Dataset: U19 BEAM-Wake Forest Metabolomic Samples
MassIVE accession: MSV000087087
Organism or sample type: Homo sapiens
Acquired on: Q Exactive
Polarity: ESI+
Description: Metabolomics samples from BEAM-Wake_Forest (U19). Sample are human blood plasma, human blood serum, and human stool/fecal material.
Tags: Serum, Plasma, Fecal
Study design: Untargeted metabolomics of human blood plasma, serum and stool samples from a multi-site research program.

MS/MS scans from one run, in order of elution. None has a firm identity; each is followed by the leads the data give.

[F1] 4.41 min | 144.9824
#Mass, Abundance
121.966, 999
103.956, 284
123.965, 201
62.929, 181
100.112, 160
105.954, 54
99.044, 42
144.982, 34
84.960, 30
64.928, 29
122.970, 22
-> Likely inorganic or metal-containing ion.

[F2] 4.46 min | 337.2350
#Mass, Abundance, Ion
337.235, 999, C18H34NaO4+ (precursor)
171.138, 101, C10H19O2+ (C8H15NaO2 lost)
319.225, 87, C18H32NaO3+ (H2O lost)
168.139, 66, 
109.101, 35, C8H13+
95.086, 29, C7H11+
107.086, 25, C8H11+
209.079, 24, C9H14NaO4+ (C9H20 lost)
93.070, 24, C7H9+
167.131, 24, 
125.096, 20, C8H13O+
127.112, 20, C8H15O+
320.225, 19, 
121.065, 19, C8H9O+
-> Likely formula C18H34O4 ([M+Na]+, ion C18H34NaO4+). This ion alone may not settle the call.

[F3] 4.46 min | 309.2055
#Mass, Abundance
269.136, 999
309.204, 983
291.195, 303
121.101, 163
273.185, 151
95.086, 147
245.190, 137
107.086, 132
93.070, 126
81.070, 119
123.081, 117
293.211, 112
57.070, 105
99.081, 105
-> Neutral losses: H2O to 291.195, 2 H2O to 273.185, CH2O2 + H2O to 245.190. By mass alone: 123.081 C8H11O+, 121.101 C9H13+, 107.086 C8H11+, 99.081 C6H11O+, 95.086 C7H11+, 93.070 C7H9+, 81.070 C6H9+, 57.070 C4H9+.

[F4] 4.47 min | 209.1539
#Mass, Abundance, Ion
209.154, 999, C13H21O2+ (precursor)
149.060, 105, 
105.034, 52, C7H5O+ (C6H16O lost)
193.123, 49, C12H17O2+ (CH4 lost)
153.091, 24, C9H13O2+ (C4H8 lost)
87.044, 24, C4H7O2+ (C9H14 lost)
57.070, 21, C4H9+ (C9H12O2 lost)
135.081, 14, C9H11O+ (C4H10O lost)
95.086, 13, C7H11+ (C6H10O2 lost)
123.081, 11, C8H11O+ (C5H10O lost)
125.096, 10, C8H13O+ (C5H8O lost)
151.112, 10, C10H15O+ (C3H6O lost)
107.086, 10, C8H11+ (C5H10O2 lost)
93.070, 10, C7H9+ (C6H12O2 lost)
-> Ion formula probably C13H21O2+.

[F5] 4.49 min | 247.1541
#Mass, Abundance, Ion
89.023, 999, C3H5O3+ (C9H18O2 lost)
71.013, 225, C3H3O2+ (C9H20O3 lost)
57.070, 180, C4H9+ (C8H14O5 lost)
124.087, 135, 
145.086, 100, C7H13O3+ (C5H10O2 lost)
90.027, 37, 
-> [M+H]+ of C12H22O5; best candidate, uncertain: dibutyl (s)-malate, CCCCOC(=O)CC(O)C(=O)OCCCC. Likely class: Hydroxy acids and derivatives.
Chance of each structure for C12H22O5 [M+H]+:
0.67 dibutyl (s)-malate, CCCCOC(=O)CC(O)C(=O)OCCCC
0.33 none of these

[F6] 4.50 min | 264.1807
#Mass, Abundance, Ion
89.023, 999, C3H5O3+ (C9H21NO2 lost)
145.086, 276, C7H13O3+ (C5H13NO2 lost)
135.081, 241, C9H11O+ (C3H15NO4 lost)
71.013, 146, C3H3O2+ (C9H23NO3 lost)
57.070, 85, C4H9+ (*CCCC)
247.133, 75, 
187.112, 57, 
205.123, 44, 
183.102, 44, C10H15O3+ (C2H11NO2 lost)
90.027, 37, 
101.060, 36, 
99.044, 34, 
165.091, 33, 
147.081, 26, 
-> Likely dibutyl (s)-malate, CCCCOC(=O)CC(O)C(=O)OCCCC (C12H22O5, [M+NH4]+).
Chance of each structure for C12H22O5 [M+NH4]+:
0.70 dibutyl (s)-malate, CCCCOC(=O)CC(O)C(=O)OCCCC
0.30 none of these

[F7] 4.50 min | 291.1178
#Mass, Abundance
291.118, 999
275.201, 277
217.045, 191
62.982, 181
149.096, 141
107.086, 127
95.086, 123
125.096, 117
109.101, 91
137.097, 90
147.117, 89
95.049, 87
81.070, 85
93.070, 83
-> By mass alone: 149.096 C10H13O+, 147.117 C11H15+, 137.097 C9H13O+, 125.096 C8H13O+, 109.101 C8H13+, 107.086 C8H11+, 95.086 C7H11+, 95.049 C6H7O+, 93.070 C7H9+, 81.070 C6H9+.

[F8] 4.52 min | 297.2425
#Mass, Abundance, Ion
57.070, 999, C4H9+
95.086, 796, C7H11+
81.070, 779, C6H9+
67.055, 580, C5H7+
83.086, 550, C6H11+
127.112, 503, C8H15O+ (C10H18O2 lost)
109.101, 484, C8H13+ (C10H20O3 lost)
279.232, 451, C18H31O2+ (H2O lost)
135.117, 448, C10H15+ (C8H18O3 lost)
121.101, 436, C9H13+ (C9H20O3 lost)
69.070, 329, C5H9+
93.070, 329, C7H9+
107.086, 323, C8H11+ (C10H22O3 lost)
261.221, 270, C18H29O+ (2 H2O lost)
-> Tentatively the lipid FA 18:1;O2 (C18H34O4, [M+H-H2O]+).
